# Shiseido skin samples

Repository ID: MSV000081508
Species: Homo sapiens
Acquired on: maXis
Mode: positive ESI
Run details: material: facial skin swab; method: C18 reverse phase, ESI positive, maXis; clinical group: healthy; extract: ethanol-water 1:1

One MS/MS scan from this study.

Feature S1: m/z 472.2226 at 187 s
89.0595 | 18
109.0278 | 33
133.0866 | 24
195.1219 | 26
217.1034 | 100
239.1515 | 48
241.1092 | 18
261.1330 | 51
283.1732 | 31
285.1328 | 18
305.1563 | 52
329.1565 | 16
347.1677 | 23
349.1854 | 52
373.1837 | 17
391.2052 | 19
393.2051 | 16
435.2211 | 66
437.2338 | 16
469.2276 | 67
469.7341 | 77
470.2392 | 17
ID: Small ions: 89.0595 C4H9O2+. Commonly read as 89.0595 (polyethylene glycol unit), though other structures fit.
